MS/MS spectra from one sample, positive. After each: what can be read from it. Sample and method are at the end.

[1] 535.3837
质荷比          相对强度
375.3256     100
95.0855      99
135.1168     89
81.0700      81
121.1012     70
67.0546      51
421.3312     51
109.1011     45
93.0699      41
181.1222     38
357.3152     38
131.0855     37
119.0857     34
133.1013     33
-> Tentative formulas, best first: C28H55O9+ 0.78. Top candidate: [M+H]+ of C28H54O9. Under C28H55O9+: fragments: 421.3312 C26H45O4+, 375.3256 C25H43O2+, 357.3152 C25H41O+, 181.1222 C11H17O2+, 135.1168 C10H15+, 133.1013 C10H13+, 131.0855 C10H11+, 121.1012 C9H13+, 119.0857 C9H11+, 109.1011 C8H13+, 95.0855 C7H11+, 93.0699 C7H9+, 81.0700 C6H9+, 67.0546 C5H7+. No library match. Eluted at 3.7 min.

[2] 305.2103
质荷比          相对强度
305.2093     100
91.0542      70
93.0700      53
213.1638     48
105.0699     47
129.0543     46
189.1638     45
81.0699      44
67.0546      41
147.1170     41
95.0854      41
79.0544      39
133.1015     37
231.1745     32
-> Tentatively the lipid MG 16:4 (C19H30O4, [M+H-H2O]+). Eluted at 3.7 min.
Annotated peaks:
m/z 305.2093 precursor
m/z 231.1745 C16H23O+ loss of C3H6O2
m/z 213.1638 C16H21+ loss of C3H8O3
m/z 189.1638 C14H21+
m/z 147.1170 C11H15+
m/z 133.1015 C10H13+
m/z 129.0543 C6H9O3+
m/z 105.0699 C8H9+
m/z 95.0854 C7H11+
m/z 93.0700 C7H9+
m/z 91.0542 C7H7+
m/z 81.0699 C6H9+
m/z 79.0544 C6H7+
m/z 67.0546 C5H7+

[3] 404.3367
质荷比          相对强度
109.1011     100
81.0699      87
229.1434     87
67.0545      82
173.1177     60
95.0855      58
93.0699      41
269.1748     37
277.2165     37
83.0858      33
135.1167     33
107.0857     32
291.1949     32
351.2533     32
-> Ion C22H46NO5+, likely [M+NH4]+ of C22H42O5; structure open. Eluted at 3.7 min.
Annotated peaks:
m/z 173.1177 C9H17O3+
m/z 135.1167 C10H15+
m/z 109.1011 C8H13+
m/z 107.0857 C8H11+
m/z 95.0855 C7H11+
m/z 93.0699 C7H9+
m/z 83.0858 C6H11+
m/z 81.0699 C6H9+
m/z 67.0545 C5H7+

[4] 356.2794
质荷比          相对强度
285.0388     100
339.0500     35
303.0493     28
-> Best ion formula, uncertain: C20H38NO4+. This ion alone may not settle the call. Some main peaks are unassigned, so the spectrum may be mixed. Eluted at 3.7 min.

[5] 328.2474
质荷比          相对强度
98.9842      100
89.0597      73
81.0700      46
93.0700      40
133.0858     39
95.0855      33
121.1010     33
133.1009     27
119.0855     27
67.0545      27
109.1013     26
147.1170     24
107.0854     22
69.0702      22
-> Ion C18H34NO4+, likely [M+NH4]+ of C18H30O4; structure open. A better scan would help confirm this. Eluted at 3.7 min.
Annotated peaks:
m/z 147.1170 C11H15+
m/z 133.1009 C10H13+
m/z 121.1010 C9H13+
m/z 119.0855 C9H11+
m/z 109.1013 C8H13+
m/z 107.0854 C8H11+
m/z 95.0855 C7H11+
m/z 93.0700 C7H9+
m/z 81.0700 C6H9+
m/z 69.0702 C5H9+
m/z 67.0545 C5H7+

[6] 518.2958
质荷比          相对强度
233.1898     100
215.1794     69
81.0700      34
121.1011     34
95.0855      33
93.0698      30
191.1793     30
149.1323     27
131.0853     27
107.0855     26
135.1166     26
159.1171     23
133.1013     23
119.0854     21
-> Tentative formulas, best first: C25H44NO10+ 0.78. Top candidate: [M+NH4]+ of C25H40O10. Under C25H44NO10+: fragment formulas: 233.1898 C16H25O+, 215.1794 C16H23+, 191.1793 C14H23+, 159.1171 C12H15+, 149.1323 C11H17+, 135.1166 C10H15+, 133.1013 C10H13+, 131.0853 C10H11+, 121.1011 C9H13+, 119.0854 C9H11+, 107.0855 C8H11+, 95.0855 C7H11+, 93.0698 C7H9+, 81.0700 C6H9+. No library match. Eluted at 3.9 min.

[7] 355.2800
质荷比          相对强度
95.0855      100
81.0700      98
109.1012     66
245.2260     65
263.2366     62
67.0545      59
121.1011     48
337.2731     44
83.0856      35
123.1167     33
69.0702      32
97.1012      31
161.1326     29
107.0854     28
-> Fragments with one fitting formula: 123.1167 C9H15+, 121.1011 C9H13+, 109.1012 C8H13+, 107.0854 C8H11+, 97.1012 C7H13+, 95.0855 C7H11+, 83.0856 C6H11+, 81.0700 C6H9+, 69.0702 C5H9+, 67.0545 C5H7+. No confident formula. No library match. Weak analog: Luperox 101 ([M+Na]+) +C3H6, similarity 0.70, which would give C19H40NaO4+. Eluted at 4.0 min.

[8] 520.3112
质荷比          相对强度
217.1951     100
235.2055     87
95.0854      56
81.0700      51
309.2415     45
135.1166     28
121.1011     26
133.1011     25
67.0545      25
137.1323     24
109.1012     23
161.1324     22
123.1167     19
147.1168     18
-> Best ion formula, uncertain: C29H46NO5S+. A better scan would help confirm this. Eluted at 4.0 min.
Annotated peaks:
m/z 309.2415 C19H33O3+
m/z 235.2055 C16H27O+
m/z 217.1951 C16H25+
m/z 161.1324 C12H17+
m/z 147.1168 C11H15+
m/z 137.1323 C10H17+
m/z 135.1166 C10H15+
m/z 133.1011 C10H13+
m/z 123.1167 C9H15+
m/z 121.1011 C9H13+
m/z 109.1012 C8H13+
m/z 95.0854 C7H11+
m/z 81.0700 C6H9+
m/z 67.0545 C5H7+

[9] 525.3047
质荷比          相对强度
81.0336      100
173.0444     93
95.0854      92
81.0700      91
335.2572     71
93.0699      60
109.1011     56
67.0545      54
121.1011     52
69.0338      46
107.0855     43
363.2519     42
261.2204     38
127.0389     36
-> Neutral losses: C6H10O5 to 363.2519. Tentative formulas, best first: C28H45O9+ 0.80. Under C28H45O9+: fragment formulas: 363.2519 C22H35O4+, 335.2572 C21H35O3+, 261.2204 C18H29O+, 173.0444 C7H9O5+, 127.0389 C6H7O3+, 121.1011 C9H13+, 109.1011 C8H13+, 107.0855 C8H11+, 95.0854 C7H11+, 93.0699 C7H9+, 81.0700 C6H9+, 81.0336 C5H5O+, 69.0338 C4H5O+, 67.0545 C5H7+. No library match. Eluted at 4.1 min.

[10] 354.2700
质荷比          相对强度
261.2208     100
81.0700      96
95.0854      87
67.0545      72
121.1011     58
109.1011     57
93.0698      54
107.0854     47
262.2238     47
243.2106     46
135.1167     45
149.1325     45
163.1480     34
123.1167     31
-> Composition C21H37O4+; not identified further. The selected precursor is its M+1 isotope peak. Eluted at 4.1 min.

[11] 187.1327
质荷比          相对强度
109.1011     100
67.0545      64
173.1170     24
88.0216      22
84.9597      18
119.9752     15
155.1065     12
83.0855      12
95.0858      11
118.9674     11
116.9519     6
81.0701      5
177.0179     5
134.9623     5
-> Ion C10H19O3+, likely [M+H]+ of C10H18O3; structure open. Eluted at 4.1 min.
Structure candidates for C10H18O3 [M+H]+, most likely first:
6% Methyl 9-oxononanoate, COC(=O)CCCCCCCC=O
4% methyl 2-formyloctanoate, CCCCCCC(C=O)C(=O)OC
90% something else
Annotated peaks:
m/z 173.1170 C9H17O3+ loss of CH2
m/z 155.1065 C9H15O2+ loss of CH4O
m/z 109.1011 C8H13+ loss of C2H6O3
m/z 95.0858 C7H11+ loss of C3H8O3
m/z 83.0855 C6H11+
m/z 81.0701 C6H9+
m/z 67.0545 C5H7+

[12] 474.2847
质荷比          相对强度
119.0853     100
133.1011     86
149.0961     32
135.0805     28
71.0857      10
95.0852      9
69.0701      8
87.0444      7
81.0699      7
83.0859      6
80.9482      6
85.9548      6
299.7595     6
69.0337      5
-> Best ion formula, uncertain: C27H40NO6+. Eluted at 4.1 min.
Annotated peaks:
m/z 149.0961 C10H13O+
m/z 135.0805 C9H11O+
m/z 133.1011 C10H13+
m/z 119.0853 C9H11+
m/z 95.0852 C7H11+
m/z 87.0444 C4H7O2+
m/z 83.0859 C6H11+
m/z 81.0699 C6H9+
m/z 71.0857 C5H11+
m/z 69.0701 C5H9+
m/z 69.0337 C4H5O+

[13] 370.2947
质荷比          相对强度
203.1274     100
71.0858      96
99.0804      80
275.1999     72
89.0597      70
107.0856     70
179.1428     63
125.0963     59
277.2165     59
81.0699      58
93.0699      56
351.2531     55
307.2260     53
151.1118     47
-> Ion C21H40NO4+, likely [M+NH4]+ of C21H36O4; structure open. Eluted at 4.2 min.
Annotated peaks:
m/z 307.2260 C19H31O3+ loss of C2H9NO
m/z 277.2165 C18H29O2+ loss of C3H11NO2
m/z 275.1999 C18H27O2+ loss of C3H13NO2
m/z 203.1274 C10H19O4+
m/z 179.1428 C12H19O+
m/z 151.1118 C10H15O+
m/z 125.0963 C8H13O+
m/z 107.0856 C8H11+
m/z 99.0804 C6H11O+
m/z 93.0699 C7H9+
m/z 81.0699 C6H9+
m/z 71.0858 C5H11+

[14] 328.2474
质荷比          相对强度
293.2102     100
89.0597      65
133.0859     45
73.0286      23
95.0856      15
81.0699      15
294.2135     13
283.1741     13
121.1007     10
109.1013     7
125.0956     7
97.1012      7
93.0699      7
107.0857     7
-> Ion C18H34NO4+, likely [M+NH4]+ of C18H30O4; structure open. A better scan would help confirm this. Eluted at 4.2 min.
Annotated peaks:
m/z 293.2102 C18H29O3+ loss of H2O + NH3
m/z 125.0956 C8H13O+
m/z 121.1007 C9H13+
m/z 109.1013 C8H13+
m/z 107.0857 C8H11+
m/z 97.1012 C7H13+
m/z 95.0856 C7H11+
m/z 93.0699 C7H9+
m/z 81.0699 C6H9+
m/z 73.0286 C3H5O2+

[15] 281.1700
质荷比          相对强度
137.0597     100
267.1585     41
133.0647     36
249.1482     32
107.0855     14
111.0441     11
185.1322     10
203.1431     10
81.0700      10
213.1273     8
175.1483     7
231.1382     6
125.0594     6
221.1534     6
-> Fragments with one fitting formula: 107.0855 C8H11+, 81.0700 C6H9+. No confident formula. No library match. Eluted at 4.2 min.

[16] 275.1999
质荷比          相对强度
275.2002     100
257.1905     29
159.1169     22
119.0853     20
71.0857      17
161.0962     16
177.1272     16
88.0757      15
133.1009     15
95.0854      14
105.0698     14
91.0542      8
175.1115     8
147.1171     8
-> Neutral losses: H2O to 257.1905. Fragments with one fitting formula: 159.1169 C12H15+, 147.1171 C11H15+, 133.1009 C10H13+, 119.0853 C9H11+, 105.0698 C8H9+, 95.0854 C7H11+, 91.0542 C7H7+, 71.0857 C5H11+. Commonly read as 91.0542 (benzyl or tropylium), though other structures fit. No confident formula. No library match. Eluted at 4.2 min.

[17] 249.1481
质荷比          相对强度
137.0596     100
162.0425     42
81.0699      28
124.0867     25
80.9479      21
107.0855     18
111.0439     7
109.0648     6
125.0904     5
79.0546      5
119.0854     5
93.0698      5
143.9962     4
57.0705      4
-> Ion C15H21O3+, likely [M+H]+ of C15H20O3; structure open. Eluted at 4.2 min.
Structure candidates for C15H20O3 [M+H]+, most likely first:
18% Atractylenolide III, C=C1CCCC2(C)CC3(O)OC(=O)C(C)=C3CC12
82% something else
Annotated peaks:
m/z 137.0596 C8H9O2+
m/z 119.0854 C9H11+
m/z 111.0439 C6H7O2+
m/z 109.0648 C7H9O+
m/z 107.0855 C8H11+
m/z 93.0698 C7H9+
m/z 81.0699 C6H9+
m/z 79.0546 C6H7+
m/z 57.0705 C4H9+

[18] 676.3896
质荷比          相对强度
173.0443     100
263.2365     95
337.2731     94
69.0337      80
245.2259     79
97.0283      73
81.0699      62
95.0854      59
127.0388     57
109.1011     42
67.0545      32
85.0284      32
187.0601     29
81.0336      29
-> Best ion formula, uncertain: C33H58NO13+. Eluted at 4.3 min.
Annotated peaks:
m/z 337.2731 C21H37O3+
m/z 263.2365 C18H31O+
m/z 245.2259 C18H29+
m/z 187.0601 C8H11O5+
m/z 173.0443 C7H9O5+
m/z 127.0388 C6H7O3+
m/z 109.1011 C8H13+
m/z 97.0283 C5H5O2+
m/z 95.0854 C7H11+
m/z 85.0284 C4H5O2+
m/z 81.0699 C6H9+
m/z 81.0336 C5H5O+
m/z 69.0337 C4H5O+
m/z 67.0545 C5H7+

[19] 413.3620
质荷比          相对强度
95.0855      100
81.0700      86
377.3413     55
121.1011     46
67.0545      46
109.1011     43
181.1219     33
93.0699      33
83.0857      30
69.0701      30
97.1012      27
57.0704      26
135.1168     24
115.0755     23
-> Best ion formula, uncertain: C25H49O4+. This ion alone may not settle the call. Eluted at 4.3 min.
Annotated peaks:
m/z 377.3413 C25H45O2+ loss of 2 H2O
m/z 181.1219 C11H17O2+
m/z 135.1168 C10H15+
m/z 121.1011 C9H13+
m/z 115.0755 C6H11O2+
m/z 109.1011 C8H13+
m/z 97.1012 C7H13+
m/z 95.0855 C7H11+
m/z 93.0699 C7H9+
m/z 83.0857 C6H11+
m/z 81.0700 C6H9+
m/z 69.0701 C5H9+
m/z 67.0545 C5H7+
m/z 57.0704 C4H9+

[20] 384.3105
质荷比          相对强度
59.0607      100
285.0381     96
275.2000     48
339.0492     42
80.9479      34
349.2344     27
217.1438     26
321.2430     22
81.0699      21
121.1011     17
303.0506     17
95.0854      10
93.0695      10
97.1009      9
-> Composition C22H42NO4+; not identified further. A better scan would help confirm this. Some main peaks are unassigned, so the spectrum may be mixed. Eluted at 4.4 min.

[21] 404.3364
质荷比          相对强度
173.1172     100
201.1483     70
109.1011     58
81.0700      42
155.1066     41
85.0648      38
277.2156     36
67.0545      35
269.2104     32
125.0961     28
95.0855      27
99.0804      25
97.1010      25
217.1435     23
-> Ion C22H46NO5+, likely [M+NH4]+ of C22H42O5; structure open. Eluted at 4.5 min.
Annotated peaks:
m/z 217.1435 C11H21O4+
m/z 201.1483 C11H21O3+
m/z 173.1172 C9H17O3+
m/z 155.1066 C9H15O2+
m/z 125.0961 C8H13O+
m/z 109.1011 C8H13+
m/z 99.0804 C6H11O+
m/z 97.1010 C7H13+
m/z 95.0855 C7H11+
m/z 85.0648 C5H9O+
m/z 81.0700 C6H9+
m/z 67.0545 C5H7+

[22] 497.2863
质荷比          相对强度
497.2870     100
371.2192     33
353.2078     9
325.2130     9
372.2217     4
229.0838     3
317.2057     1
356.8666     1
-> Ion C28H42NaO6+, likely [M+Na]+ of C28H42O6; structure open. Class: Prenol lipids. Eluted at 4.6 min.
Annotated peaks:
m/z 497.2870 precursor
m/z 371.2192 C21H32NaO4+
m/z 353.2078 C21H30NaO3+
m/z 325.2130 C20H30NaO2+
m/z 229.0838 C12H14NaO3+

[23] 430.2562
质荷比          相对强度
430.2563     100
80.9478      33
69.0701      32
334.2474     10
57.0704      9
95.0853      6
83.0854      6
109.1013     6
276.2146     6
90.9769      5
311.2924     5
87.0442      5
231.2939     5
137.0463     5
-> Fragments with one fitting formula: 109.1013 C8H13+, 95.0853 C7H11+, 87.0442 C4H7O2+, 83.0854 C6H11+, 69.0701 C5H9+, 57.0704 C4H9+. No confident formula. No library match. Eluted at 4.7 min.

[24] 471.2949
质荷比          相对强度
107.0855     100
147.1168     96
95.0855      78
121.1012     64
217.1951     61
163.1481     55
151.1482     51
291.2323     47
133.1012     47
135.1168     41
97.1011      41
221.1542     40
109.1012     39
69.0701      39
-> Ion C25H43O8+, likely [M+H]+ of C25H42O8; structure open. Eluted at 4.8 min.
Annotated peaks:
m/z 291.2323 C19H31O2+
m/z 221.1542 C14H21O2+
m/z 217.1951 C16H25+
m/z 163.1481 C12H19+
m/z 151.1482 C11H19+
m/z 147.1168 C11H15+
m/z 135.1168 C10H15+
m/z 133.1012 C10H13+
m/z 121.1012 C9H13+
m/z 109.1012 C8H13+
m/z 107.0855 C8H11+
m/z 97.1011 C7H13+
m/z 95.0855 C7H11+
m/z 69.0701 C5H9+

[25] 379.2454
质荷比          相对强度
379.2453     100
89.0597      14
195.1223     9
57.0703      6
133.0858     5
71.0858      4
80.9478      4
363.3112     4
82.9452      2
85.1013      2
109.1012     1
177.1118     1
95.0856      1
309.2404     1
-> Best ion formula, uncertain: C20H36NaO5+. This ion alone may not settle the call. Eluted at 4.9 min.
Annotated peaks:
m/z 379.2453 precursor
m/z 309.2404 C17H34NaO3+ loss of C3H2O2
m/z 195.1223 C8H19O5+
m/z 109.1012 C8H13+
m/z 95.0856 C7H11+
m/z 85.1013 C6H13+
m/z 71.0858 C5H11+
m/z 57.0703 C4H9+

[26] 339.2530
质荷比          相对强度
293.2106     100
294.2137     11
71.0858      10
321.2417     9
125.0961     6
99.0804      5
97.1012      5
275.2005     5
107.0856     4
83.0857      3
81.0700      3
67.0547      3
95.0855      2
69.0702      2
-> Tentatively the lipid FA 18:3;O2 ethyl ester (C20H34O4, [M+H]+). Eluted at 4.9 min.
Annotated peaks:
m/z 321.2417 C20H33O3+ loss of H2O
m/z 293.2106 C18H29O3+ loss of C2H6O
m/z 275.2005 C18H27O2+ loss of C2H8O2
m/z 125.0961 C8H13O+
m/z 99.0804 C6H11O+
m/z 97.1012 C7H13+
m/z 71.0858 C5H11+

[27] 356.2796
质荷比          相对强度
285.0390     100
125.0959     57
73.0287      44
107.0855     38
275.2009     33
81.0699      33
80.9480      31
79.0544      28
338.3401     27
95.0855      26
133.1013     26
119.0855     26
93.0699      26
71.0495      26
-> Best ion formula, uncertain: C20H38NO4+. Eluted at 5.0 min.
Annotated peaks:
m/z 275.2009 C18H27O2+ loss of C2H11NO2
m/z 133.1013 C10H13+
m/z 125.0959 C8H13O+
m/z 119.0855 C9H11+
m/z 107.0855 C8H11+
m/z 95.0855 C7H11+
m/z 93.0699 C7H9+
m/z 81.0699 C6H9+
m/z 79.0544 C6H7+
m/z 73.0287 C3H5O2+
m/z 71.0495 C4H7O+

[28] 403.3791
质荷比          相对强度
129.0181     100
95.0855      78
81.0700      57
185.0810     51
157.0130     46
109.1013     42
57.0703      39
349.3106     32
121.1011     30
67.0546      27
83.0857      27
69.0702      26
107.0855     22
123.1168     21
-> Fragments with one fitting formula: 123.1168 C9H15+, 121.1011 C9H13+, 109.1013 C8H13+, 107.0855 C8H11+, 95.0855 C7H11+, 83.0857 C6H11+, 81.0700 C6H9+, 69.0702 C5H9+, 67.0546 C5H7+, 57.0703 C4H9+. No confident formula. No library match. Eluted at 5.0 min.

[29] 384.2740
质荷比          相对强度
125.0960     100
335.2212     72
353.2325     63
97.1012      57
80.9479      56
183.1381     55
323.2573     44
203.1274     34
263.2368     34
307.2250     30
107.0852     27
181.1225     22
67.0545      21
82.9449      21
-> Best ion formula, uncertain: C21H38NO5+. Eluted at 5.1 min.
Annotated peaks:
m/z 353.2325 C20H33O5+ loss of CH5N
m/z 335.2212 C20H31O4+ loss of CH7NO
m/z 323.2573 C20H35O3+ loss of CH3NO2
m/z 307.2250 C19H31O3+ loss of C2H7NO2
m/z 263.2368 C18H31O+
m/z 203.1274 C10H19O4+
m/z 183.1381 C11H19O2+
m/z 181.1225 C11H17O2+
m/z 125.0960 C8H13O+
m/z 107.0852 C8H11+
m/z 97.1012 C7H13+
m/z 67.0545 C5H7+

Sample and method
Source given for the study: environmental samples
MS platform: Q Exactive
Preparation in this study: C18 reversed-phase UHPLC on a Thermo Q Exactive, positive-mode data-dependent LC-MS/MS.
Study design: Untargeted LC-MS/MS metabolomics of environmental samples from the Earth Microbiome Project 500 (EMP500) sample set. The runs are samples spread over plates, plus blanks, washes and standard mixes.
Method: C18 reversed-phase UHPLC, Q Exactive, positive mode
Data set: EMP 500 Metabolomics
Accession: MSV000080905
